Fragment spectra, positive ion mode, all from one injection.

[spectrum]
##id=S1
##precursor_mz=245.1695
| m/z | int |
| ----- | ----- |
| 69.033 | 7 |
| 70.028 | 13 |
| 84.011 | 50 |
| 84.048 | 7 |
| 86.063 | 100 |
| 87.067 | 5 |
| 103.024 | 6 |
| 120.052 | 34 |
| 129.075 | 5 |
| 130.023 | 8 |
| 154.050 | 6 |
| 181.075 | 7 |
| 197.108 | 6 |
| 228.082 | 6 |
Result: Low-mass fragments fit 70.028 C3H4NO+, 69.033 C4H5O+. RT 2.3 min.

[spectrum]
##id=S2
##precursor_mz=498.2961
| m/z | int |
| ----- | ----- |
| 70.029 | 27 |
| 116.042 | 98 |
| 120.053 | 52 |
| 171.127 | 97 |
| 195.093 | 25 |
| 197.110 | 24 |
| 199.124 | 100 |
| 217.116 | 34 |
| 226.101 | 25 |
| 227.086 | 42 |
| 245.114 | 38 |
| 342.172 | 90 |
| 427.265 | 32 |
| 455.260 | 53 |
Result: Low-mass fragments fit 70.029 C3H4NO+. RT 3.5 min.

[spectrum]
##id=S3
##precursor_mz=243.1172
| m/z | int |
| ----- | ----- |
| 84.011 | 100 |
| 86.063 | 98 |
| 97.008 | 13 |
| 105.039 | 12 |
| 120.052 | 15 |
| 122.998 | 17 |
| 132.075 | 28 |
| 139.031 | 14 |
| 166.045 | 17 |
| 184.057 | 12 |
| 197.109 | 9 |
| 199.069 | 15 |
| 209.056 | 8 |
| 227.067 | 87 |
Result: Unknown. RT 2.5 min.

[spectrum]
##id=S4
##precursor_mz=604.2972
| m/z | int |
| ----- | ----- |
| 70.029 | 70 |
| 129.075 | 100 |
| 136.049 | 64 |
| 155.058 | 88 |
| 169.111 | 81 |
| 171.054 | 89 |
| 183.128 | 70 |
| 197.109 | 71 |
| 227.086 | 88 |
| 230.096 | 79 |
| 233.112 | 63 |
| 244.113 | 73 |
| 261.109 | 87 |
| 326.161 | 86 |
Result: Low-mass fragments fit 70.029 C3H4NO+. RT 2.6 min.

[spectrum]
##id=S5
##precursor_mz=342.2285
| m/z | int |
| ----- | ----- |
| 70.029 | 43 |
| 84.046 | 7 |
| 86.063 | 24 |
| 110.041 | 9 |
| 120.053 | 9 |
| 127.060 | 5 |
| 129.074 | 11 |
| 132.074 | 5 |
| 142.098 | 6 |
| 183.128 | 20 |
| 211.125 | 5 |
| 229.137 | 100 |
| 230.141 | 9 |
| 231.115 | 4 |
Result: Low-mass fragments fit 142.098 C6H12N3O+, 70.029 C3H4NO+. RT 2.7 min.

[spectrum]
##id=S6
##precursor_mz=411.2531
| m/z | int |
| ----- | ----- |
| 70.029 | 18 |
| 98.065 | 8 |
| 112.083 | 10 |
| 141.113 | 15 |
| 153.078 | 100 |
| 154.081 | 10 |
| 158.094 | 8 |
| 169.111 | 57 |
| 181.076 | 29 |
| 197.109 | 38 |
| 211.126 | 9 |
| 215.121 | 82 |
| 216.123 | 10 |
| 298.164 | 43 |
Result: Low-mass fragments fit 141.113 C6H13N4+, 70.029 C3H4NO+. RT 2.7 min.

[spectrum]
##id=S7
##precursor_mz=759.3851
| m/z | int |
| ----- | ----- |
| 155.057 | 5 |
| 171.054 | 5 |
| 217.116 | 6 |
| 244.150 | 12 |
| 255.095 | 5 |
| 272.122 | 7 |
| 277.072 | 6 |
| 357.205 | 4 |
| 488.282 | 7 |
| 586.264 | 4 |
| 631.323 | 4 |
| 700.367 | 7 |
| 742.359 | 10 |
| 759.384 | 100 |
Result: Losses from the precursor: NH3 to 742.359. RT 2.4 min.

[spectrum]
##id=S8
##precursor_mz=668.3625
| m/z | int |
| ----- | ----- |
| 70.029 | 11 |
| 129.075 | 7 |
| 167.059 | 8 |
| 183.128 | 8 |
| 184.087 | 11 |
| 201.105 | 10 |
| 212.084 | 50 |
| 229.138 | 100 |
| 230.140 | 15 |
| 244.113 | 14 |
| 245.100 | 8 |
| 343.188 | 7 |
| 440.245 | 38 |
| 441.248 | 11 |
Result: Low-mass fragments fit 70.029 C3H4NO+. RT 3.0 min.

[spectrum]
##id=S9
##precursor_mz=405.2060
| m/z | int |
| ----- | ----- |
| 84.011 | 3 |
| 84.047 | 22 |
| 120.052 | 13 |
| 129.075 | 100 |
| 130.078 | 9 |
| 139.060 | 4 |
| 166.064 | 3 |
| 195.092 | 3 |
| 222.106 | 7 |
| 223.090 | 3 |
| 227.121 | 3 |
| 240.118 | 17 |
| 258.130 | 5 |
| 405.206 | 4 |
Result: Likely magnesium adduct ion: MgC14H34N2O8Na+. (p = 0.58). RT 2.1 min.

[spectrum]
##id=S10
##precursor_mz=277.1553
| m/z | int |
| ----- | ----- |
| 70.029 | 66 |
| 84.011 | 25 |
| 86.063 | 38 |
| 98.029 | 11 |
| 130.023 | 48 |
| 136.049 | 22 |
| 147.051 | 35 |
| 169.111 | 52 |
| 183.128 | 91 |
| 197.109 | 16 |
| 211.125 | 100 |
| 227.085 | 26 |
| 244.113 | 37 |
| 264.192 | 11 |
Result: Low-mass fragments fit 70.029 C3H4NO+. RT 2.6 min.

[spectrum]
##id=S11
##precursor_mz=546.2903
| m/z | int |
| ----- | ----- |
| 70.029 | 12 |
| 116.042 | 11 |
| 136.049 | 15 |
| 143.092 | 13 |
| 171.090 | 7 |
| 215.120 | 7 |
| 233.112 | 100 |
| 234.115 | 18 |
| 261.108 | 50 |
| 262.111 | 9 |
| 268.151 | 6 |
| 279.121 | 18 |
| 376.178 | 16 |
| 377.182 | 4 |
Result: Low-mass fragments fit 143.092 C5H11N4O+, 70.029 C3H4NO+. RT 2.7 min.

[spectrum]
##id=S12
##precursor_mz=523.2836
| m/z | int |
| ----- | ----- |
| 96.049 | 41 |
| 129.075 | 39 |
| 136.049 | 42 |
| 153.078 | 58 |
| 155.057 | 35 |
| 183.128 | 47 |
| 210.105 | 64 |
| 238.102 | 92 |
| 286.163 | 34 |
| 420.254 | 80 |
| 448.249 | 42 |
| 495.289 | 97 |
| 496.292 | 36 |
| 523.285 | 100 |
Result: Losses from the precursor: CO to 495.289. RT 2.2 min.

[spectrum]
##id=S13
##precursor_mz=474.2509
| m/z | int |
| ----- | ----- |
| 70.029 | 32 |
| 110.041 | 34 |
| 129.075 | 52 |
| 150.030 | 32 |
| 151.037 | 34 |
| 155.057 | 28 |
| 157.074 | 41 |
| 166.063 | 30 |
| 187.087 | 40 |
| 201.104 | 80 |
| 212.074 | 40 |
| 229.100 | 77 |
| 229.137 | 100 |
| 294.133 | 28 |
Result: Low-mass fragments fit 150.030 C6H4N3O2+, 70.029 C3H4NO+. RT 2.1 min.

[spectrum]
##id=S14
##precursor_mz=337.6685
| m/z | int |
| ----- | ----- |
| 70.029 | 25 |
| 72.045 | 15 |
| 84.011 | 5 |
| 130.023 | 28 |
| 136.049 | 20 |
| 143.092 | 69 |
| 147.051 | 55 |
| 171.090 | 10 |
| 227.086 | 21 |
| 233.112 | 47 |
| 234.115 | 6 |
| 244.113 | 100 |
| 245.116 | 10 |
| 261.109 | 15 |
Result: Low-mass fragments fit 72.045 C3H6NO+, 70.029 C3H4NO+. RT 2.5 min.

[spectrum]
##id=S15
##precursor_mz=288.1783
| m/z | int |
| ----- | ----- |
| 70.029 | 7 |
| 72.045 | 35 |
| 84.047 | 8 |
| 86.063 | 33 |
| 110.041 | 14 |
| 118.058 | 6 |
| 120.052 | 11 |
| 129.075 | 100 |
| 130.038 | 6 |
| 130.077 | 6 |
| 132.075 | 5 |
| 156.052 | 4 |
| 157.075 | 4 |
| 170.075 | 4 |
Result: Likely magnesium adduct ion: MgC13H28O5+. (p = 0.64). RT 2.3 min.

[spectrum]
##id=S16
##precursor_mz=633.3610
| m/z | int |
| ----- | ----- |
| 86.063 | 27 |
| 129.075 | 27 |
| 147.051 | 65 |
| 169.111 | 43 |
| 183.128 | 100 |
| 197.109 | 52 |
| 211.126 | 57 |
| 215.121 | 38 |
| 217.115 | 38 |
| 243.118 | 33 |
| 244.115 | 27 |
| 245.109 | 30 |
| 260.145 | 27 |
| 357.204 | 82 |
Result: Unknown. RT 2.8 min.

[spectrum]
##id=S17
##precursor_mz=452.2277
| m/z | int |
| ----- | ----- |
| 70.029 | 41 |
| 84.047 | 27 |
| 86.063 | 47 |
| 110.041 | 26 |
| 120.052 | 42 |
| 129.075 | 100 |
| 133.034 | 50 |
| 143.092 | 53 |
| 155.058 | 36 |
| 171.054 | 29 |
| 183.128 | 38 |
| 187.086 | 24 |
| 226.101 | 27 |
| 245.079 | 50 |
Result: Low-mass fragments fit 143.092 C5H11N4O+, 70.029 C3H4NO+. RT 2.5 min.

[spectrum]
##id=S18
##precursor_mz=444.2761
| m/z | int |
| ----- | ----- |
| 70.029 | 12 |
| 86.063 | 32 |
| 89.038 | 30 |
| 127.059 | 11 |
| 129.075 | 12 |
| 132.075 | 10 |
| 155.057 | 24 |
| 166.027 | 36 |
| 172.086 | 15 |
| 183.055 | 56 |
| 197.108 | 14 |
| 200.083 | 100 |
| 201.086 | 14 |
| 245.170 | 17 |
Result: Low-mass fragments fit 89.038 C7H5+, 70.029 C3H4NO+. RT 2.7 min.

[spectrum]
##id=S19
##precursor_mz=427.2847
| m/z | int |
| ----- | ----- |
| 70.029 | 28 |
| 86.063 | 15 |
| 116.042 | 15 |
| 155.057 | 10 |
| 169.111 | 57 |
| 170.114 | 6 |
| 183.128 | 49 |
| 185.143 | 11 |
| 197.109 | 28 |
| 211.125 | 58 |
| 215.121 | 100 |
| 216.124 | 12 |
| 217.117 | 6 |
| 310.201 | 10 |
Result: Low-mass fragments fit 70.029 C3H4NO+. RT 2.8 min.

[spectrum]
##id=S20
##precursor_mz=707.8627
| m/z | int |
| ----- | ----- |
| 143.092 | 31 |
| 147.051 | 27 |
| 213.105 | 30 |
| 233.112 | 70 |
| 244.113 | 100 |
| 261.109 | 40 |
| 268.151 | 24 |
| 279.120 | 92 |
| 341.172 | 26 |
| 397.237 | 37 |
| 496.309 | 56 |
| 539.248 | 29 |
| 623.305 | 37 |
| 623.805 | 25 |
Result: Low-mass fragments fit 143.092 C5H11N4O+. RT 2.8 min.

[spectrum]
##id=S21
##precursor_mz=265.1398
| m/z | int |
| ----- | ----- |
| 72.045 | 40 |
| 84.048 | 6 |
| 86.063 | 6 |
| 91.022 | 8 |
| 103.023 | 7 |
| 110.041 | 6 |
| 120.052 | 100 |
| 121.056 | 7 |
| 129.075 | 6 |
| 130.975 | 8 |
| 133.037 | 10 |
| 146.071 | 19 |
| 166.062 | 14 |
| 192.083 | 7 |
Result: Low-mass fragments fit 146.071 C8H8N3+, 72.045 C3H6NO+. RT 2.0 min.

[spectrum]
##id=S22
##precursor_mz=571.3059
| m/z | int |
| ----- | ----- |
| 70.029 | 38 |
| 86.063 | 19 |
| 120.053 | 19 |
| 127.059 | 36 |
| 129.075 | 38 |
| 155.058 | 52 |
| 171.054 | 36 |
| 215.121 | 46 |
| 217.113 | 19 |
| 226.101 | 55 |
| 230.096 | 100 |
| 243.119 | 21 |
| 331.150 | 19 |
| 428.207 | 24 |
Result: Low-mass fragments fit 70.029 C3H4NO+. RT 2.4 min.

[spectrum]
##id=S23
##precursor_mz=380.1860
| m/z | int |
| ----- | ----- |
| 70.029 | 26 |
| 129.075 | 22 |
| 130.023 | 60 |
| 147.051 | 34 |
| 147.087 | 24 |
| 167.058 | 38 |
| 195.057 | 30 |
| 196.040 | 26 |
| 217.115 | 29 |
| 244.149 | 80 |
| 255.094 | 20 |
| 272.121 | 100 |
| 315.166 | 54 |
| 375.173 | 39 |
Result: Low-mass fragments fit 70.029 C3H4NO+. RT 2.3 min.

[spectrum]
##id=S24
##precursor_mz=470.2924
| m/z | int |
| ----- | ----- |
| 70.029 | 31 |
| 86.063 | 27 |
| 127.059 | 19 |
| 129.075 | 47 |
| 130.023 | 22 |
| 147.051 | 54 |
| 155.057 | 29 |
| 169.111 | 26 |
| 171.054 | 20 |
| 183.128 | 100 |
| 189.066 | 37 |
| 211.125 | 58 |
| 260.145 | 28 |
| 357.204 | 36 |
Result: Low-mass fragments fit 70.029 C3H4NO+. RT 2.5 min.

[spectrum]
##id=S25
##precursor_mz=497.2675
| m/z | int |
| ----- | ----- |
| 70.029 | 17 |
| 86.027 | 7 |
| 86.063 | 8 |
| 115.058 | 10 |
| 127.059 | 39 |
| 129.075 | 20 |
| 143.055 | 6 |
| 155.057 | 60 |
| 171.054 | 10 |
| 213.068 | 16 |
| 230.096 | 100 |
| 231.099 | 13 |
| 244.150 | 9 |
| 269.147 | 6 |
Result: Low-mass fragments fit 70.029 C3H4NO+. RT 2.3 min.

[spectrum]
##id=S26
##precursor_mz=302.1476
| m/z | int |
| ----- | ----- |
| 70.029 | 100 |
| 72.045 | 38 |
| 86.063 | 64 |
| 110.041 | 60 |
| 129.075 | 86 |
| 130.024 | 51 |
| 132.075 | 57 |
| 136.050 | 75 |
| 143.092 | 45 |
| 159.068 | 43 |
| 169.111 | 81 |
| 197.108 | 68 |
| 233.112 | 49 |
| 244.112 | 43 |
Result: Low-mass fragments fit 143.092 C5H11N4O+, 70.029 C3H4NO+. RT 2.5 min.

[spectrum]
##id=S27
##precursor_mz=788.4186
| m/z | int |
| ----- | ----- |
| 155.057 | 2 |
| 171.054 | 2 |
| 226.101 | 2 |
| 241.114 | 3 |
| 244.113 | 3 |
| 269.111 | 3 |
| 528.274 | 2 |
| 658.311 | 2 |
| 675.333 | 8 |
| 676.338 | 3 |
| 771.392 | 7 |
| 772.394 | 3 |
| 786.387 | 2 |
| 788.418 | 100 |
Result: Losses from the precursor: NH3 to 771.392. RT 2.6 min.

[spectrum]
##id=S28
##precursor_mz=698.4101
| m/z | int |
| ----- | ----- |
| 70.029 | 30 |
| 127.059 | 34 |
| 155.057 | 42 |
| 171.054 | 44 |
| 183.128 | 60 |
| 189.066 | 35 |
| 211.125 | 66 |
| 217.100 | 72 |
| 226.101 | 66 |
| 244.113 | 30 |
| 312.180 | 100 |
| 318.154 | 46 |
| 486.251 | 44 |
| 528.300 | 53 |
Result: Low-mass fragments fit 70.029 C3H4NO+. RT 2.7 min.

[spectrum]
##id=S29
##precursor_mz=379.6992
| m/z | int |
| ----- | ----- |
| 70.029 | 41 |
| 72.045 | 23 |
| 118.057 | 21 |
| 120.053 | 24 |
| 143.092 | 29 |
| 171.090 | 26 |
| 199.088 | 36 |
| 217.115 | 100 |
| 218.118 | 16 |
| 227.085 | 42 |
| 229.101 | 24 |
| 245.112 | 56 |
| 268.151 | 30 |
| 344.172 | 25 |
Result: Low-mass fragments fit 143.092 C5H11N4O+, 70.029 C3H4NO+. RT 3.1 min.

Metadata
Organism or sample type: Staphylococcus sp.
MS platform: impact HD
Sample: setting: human skin isolate; medium: TSB; material: culture extract of skin isolate; extract: SPE HLB, 100% MeOH elution
Project: Human Skin Microbiome Isolates
Accession: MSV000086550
